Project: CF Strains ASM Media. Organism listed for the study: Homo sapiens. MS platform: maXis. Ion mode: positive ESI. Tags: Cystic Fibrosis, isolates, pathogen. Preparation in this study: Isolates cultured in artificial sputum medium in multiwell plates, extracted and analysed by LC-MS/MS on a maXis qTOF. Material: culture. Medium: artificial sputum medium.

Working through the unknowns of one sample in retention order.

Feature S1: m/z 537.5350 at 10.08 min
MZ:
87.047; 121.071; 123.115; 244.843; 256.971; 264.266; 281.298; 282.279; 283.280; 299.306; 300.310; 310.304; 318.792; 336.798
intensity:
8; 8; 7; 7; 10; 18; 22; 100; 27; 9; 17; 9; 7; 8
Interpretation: Tentative composition C34H69N2O2+. Estimated probability 0.80.
Structure candidates for C34H68N2O2 [M+H]+, most likely first: N-[2-(hexadecanoylamino)ethyl]hexadecanamide, CCCCCCCCCCCCCCCC(=O)NCCNC(=O)CCCCCCCCCCCCCCC (37%); 2-hexyl-N-[2-(2-hexyldecanoylamino)ethyl]decanamide, CCCCCCCCC(CCCCCC)C(=O)NCCNC(=O)C(CCCCCC)CCCCCCCC (3%); none of these (60%)
Assigned peaks: 282.279 C18H36NO+; 299.306 C18H39N2O+

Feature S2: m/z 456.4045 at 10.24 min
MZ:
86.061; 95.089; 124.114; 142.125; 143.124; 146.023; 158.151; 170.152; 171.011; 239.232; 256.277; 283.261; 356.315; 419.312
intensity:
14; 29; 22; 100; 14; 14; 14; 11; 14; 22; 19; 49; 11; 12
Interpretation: Tentative composition C27H54NO4+. Much of the strong signal is not assigned to this ion.

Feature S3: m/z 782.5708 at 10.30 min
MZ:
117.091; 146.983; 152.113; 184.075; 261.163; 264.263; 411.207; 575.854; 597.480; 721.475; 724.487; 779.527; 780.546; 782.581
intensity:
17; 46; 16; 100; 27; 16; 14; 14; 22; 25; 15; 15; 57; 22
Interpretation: Likely the lipid PC 36:4 (C44H80NO8P, [M+H]+). Estimated probability 0.74.
Assigned peaks: 117.091 C6H13O2+; 411.207 C25H32O3P+; 724.487 C40H71NO8P+ (C4H10 lost)

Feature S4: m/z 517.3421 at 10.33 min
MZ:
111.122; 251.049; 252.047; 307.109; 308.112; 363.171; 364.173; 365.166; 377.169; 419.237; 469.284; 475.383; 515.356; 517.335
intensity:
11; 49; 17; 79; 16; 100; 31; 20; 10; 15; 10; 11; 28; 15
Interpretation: C31H50O4P+; most likely C31H49O4P as [M+H]+. No structure assigned. Class: Organic phosphoric acids and derivatives. Estimated probability 0.89.
Structure candidates for C31H49O4P [M+H]+, most likely first: CC(C)OP(=O)(Oc1ccc(C(C)(C)C)cc1C(C)(C)C)Oc1ccc(C(C)(C)C)cc1C(C)(C)C (in silico) (14%); CCCOP(=O)(Oc1ccc(C(C)(C)C)cc1C(C)(C)C)Oc1ccc(C(C)(C)C)cc1C(C)(C)C (in silico) (6%); none of these (80%)
Assigned peaks: 307.109 C16H20O4P+; 363.171 C20H28O4P+; 419.237 C24H36O4P+ (C7H14 lost); 469.284 C29H42O3P+ (C2H8O lost)

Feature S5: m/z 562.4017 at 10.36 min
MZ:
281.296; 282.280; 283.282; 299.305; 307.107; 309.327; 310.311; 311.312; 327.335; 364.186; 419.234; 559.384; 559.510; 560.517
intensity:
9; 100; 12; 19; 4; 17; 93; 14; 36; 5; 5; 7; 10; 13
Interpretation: Tentative composition C33H57NO4P+. Estimated probability 0.52.
Structure candidates for C33H53O4P [M+NH4]+, most likely first: bis(2,4-ditert-butylphenyl) pentyl phosphate, CCCCCOP(=O)(Oc1ccc(C(C)(C)C)cc1C(C)(C)C)Oc1ccc(C(C)(C)C)cc1C(C)(C)C (12%); none of these (88%)
Assigned peaks: 282.280 C18H36NO+; 307.107 C16H20O4P+; 310.311 C20H40NO+; 419.234 C24H36O4P+

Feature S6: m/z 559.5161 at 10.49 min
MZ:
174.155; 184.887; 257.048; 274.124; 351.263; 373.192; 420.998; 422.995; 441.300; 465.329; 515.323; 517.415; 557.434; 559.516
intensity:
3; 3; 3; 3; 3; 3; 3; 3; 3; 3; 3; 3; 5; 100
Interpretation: Tentative composition C34H68N2NaO2+. Another ion of the same compound would help confirm this.

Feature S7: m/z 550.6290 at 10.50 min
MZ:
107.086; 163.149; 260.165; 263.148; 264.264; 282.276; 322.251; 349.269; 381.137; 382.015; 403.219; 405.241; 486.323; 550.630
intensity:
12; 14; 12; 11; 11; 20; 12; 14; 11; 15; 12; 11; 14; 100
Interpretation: Tentative composition C38H80N+. Much of the strong signal is not assigned to this ion.

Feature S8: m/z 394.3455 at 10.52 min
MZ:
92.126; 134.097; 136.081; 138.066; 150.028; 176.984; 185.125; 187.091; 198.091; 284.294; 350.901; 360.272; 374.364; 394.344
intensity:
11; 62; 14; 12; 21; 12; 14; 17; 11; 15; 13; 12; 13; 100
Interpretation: Ion formula C28H44N+; adduct and structure open. A better scan would help confirm this. Much of the strong signal is not assigned to this ion.

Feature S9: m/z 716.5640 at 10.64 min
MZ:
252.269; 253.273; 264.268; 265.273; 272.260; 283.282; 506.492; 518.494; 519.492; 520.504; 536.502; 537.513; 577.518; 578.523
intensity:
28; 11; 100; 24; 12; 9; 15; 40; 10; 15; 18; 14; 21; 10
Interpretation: C40H78NO9+; most likely C40H77NO9 as [M+H]+. No structure assigned. Estimated probability 0.83.
Assigned peaks: 252.269 C17H34N+; 264.268 C18H34N+; 272.260 C16H34NO2+; 506.492 C33H64NO2+; 518.494 C34H64NO2+; 519.492 C38H63+; 536.502 C34H66NO3+; 577.518 C37H69O4+

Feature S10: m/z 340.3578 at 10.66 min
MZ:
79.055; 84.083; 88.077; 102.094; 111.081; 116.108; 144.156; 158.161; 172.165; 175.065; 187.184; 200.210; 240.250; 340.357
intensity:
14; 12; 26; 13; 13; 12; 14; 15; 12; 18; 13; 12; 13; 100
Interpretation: Tentative composition C22H46NO+. Much of the strong signal is not assigned to this ion.

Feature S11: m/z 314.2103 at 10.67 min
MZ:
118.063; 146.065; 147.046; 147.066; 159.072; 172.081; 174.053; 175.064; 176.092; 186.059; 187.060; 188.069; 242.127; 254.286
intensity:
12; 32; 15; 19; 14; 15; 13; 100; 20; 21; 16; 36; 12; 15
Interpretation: Tentative composition C20H28NO2+. Much of the strong signal is not assigned to this ion.

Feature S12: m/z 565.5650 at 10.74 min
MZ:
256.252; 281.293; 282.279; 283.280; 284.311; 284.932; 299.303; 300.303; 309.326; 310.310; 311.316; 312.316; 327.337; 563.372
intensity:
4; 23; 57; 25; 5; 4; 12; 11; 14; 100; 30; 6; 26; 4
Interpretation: Likely N-[2-(hexadecanoylamino)ethyl]octadecanamide, CCCCCCCCCCCCCCCCCC(=O)NCCNC(=O)CCCCCCCCCCCCCCC or a close isomer (C36H72N2O2, [M+H]+). Estimated probability 0.71.
Structure candidates for C36H72N2O2 [M+H]+, most likely first: N-[2-(hexadecanoylamino)ethyl]octadecanamide, CCCCCCCCCCCCCCCCCC(=O)NCCNC(=O)CCCCCCCCCCCCCCC (71%); none of these (29%)
Assigned peaks: 282.279 C18H36NO+; 299.303 C18H39N2O+; 309.326 C20H41N2+; 310.310 C20H40NO+; 327.337 C20H43N2O+

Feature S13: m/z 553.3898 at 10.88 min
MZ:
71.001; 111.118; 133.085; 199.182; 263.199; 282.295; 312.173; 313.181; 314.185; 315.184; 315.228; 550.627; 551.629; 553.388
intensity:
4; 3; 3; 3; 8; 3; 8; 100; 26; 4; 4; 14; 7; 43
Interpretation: Tentative composition C30H58NaO5S+. Estimated probability 0.67.
Structure candidates for C30H58O5S [M+Na]+, most likely first: Didodecyl 3,3'-sulphinylbispropionate, CCCCCCCCCCCCOC(=O)CC[S+]([O-])CCC(=O)OCCCCCCCCCCCC (35%); none of these (65%)

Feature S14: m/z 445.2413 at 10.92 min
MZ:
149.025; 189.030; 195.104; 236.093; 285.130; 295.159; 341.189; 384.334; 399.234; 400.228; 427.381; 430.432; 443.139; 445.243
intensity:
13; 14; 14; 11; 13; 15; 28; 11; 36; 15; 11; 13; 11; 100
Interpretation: Neutral losses: CH2O2 to 399.234. No formula scored well. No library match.

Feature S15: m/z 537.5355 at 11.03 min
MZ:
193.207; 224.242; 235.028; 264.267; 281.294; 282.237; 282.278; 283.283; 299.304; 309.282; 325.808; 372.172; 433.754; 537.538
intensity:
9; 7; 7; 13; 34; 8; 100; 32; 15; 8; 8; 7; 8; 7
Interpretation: C34H69N2O2+; most likely C34H68N2O2 as [M+H]+. No structure assigned. Estimated probability 0.71.
Structure candidates for C34H68N2O2 [M+H]+, most likely first: N-[2-(hexadecanoylamino)ethyl]hexadecanamide, CCCCCCCCCCCCCCCC(=O)NCCNC(=O)CCCCCCCCCCCCCCC (20%); 2-hexyl-N-[2-(2-hexyldecanoylamino)ethyl]decanamide, CCCCCCCCC(CCCCCC)C(=O)NCCNC(=O)C(CCCCCC)CCCCCCCC (4%); none of these (76%)
Assigned peaks: 264.267 C18H34N+; 281.294 C18H37N2+; 282.278 C18H36NO+; 299.304 C18H39N2O+; 537.538 C34H69N2O2+ precursor

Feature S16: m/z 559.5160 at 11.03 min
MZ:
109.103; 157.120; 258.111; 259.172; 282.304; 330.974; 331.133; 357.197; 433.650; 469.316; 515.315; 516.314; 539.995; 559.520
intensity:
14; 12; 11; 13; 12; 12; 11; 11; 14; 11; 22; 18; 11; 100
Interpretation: Tentative composition C34H68N2NaO2+. Another ion of the same compound would help confirm this.

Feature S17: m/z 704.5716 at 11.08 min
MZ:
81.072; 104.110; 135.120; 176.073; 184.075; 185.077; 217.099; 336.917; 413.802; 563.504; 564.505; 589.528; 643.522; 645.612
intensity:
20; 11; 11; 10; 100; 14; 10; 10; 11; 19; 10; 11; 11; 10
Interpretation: A weak lead: SM 33:2;O2, C38H75N2O6P, [M+NH4]+. Estimated probability 0.57.
Assigned peaks: 643.522 C36H72N2O5P+ (C2H7NO lost)

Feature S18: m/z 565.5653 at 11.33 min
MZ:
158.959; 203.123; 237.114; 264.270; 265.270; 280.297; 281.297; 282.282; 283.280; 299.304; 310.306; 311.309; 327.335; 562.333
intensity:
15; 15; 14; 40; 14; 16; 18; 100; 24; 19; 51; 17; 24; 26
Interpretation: Tentative composition C36H73N2O2+. A better scan would help confirm this. Much of the strong signal is not assigned to this ion.

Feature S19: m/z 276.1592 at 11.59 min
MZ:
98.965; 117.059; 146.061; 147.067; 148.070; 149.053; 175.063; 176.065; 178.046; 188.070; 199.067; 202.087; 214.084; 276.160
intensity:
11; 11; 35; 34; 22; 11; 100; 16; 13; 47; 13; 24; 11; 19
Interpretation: C16H22NO3+; most likely C16H21NO3 as [M+H]+. No structure assigned. Estimated probability 0.85.
Assigned peaks: 146.061 C9H8NO+; 188.070 C11H10NO2+ (C5H12O lost); 202.087 C12H12NO2+ (C4H10O lost); 276.160 C16H22NO3+ precursor

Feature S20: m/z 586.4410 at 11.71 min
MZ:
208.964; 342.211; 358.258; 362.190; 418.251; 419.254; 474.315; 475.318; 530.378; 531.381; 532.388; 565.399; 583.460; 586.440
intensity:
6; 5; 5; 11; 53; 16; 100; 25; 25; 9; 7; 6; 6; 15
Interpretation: Tentative composition C38H56N3O2+. A better scan would help confirm this. Estimated probability 0.87.
Assigned peaks: 418.251 C26H32N3O2+; 474.315 C30H40N3O2+; 530.378 C34H48N3O2+ (C4H8 lost); 532.388 C34H50N3O2+ (C4H6 lost); 586.440 C38H56N3O2+ precursor

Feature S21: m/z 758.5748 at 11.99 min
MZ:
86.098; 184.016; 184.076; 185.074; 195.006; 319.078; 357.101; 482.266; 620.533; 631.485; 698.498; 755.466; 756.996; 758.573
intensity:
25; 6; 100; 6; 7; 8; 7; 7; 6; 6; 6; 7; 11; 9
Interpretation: A weak lead: PC 34:2, C42H80NO8P, [M+H]+. Estimated probability 0.66.
Assigned peaks: 184.016 C7H7NO3P+; 184.076 C12H10NO+; 620.533 C35H75NO5P+; 631.485 C39H68O4P+; 758.573 C42H81NO8P+ precursor

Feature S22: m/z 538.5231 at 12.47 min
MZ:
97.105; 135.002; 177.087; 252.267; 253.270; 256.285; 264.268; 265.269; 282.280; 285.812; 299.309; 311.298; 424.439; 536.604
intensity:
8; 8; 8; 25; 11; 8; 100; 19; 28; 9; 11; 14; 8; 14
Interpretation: Likely the lipid Cer 34:1;O2 (C34H67NO3, [M+H]+). Estimated probability 0.90.
Assigned peaks: 252.267 C17H34N+; 264.268 C18H34N+; 282.280 C18H36NO+

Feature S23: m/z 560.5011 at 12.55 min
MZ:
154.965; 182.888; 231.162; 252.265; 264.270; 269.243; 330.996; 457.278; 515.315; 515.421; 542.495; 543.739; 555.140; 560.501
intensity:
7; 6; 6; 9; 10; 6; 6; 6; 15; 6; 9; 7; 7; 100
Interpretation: Ion formula C34H67NNaO3+; adduct and structure open. Another ion of the same compound would help confirm this.

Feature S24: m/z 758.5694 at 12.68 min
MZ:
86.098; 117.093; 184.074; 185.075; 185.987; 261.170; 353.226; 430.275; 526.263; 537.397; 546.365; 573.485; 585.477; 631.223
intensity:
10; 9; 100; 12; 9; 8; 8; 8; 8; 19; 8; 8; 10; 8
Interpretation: Likely the lipid PC 34:2 (C42H80NO8P, [M+H]+). Estimated probability 0.74.
Assigned peaks: 86.098 C5H12N+; 184.074 C5H15NO4P+; 261.170 C13H25O5+; 430.275 C22H41NO5P+; 573.485 C37H65O4+

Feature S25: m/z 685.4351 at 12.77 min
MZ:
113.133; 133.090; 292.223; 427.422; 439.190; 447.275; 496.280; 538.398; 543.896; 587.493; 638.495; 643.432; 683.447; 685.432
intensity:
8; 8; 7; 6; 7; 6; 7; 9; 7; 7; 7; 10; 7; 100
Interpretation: Ion formula C42H63NaO4P+; adduct and structure open. Another ion of the same compound would help confirm this.

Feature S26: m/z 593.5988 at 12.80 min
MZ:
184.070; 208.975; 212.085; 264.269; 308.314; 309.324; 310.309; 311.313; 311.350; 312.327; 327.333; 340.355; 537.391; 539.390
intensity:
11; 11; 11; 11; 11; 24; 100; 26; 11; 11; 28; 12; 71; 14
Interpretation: Tentatively CCCCCCCCCCCCCCCCCC(=O)NCCNC(=O)CCCCCCCCCCCCCCCCC or a related isomer (C38H76N2O2, [M+H]+).

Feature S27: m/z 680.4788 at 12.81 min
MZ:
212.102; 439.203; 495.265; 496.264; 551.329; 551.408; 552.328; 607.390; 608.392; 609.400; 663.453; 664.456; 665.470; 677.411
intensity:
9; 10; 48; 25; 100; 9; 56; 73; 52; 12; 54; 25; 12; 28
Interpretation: Tentative composition C42H67NO4P+. Class: Organic phosphoric acids and derivatives. Estimated probability 0.86.
Assigned peaks: 439.203 C26H32O4P+; 495.265 C30H40O4P+; 496.264 C29H39NO4P+; 551.329 C34H48O4P+; 552.328 C33H47NO4P+; 607.390 C38H56O4P+ (C4H11N lost); 608.392 C37H55NO4P+ (C5H12 lost); 663.453 C42H64O4P+ (NH3 lost)

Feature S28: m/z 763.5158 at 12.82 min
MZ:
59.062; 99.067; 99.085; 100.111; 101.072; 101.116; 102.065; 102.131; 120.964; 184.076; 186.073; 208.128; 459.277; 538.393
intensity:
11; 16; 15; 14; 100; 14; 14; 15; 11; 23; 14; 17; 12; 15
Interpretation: Small ions: 102.065 C3H8N3O+, 101.072 C4H9N2O+, 100.111 C6H14N+, 59.062 C2H7N2+. No formula scored well. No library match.

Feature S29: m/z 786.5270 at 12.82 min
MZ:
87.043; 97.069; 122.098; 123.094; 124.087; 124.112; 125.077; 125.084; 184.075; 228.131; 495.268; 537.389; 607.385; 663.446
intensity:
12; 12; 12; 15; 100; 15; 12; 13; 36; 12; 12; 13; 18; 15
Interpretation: Tentative composition C42H77NO10P+. A better scan would help confirm this.
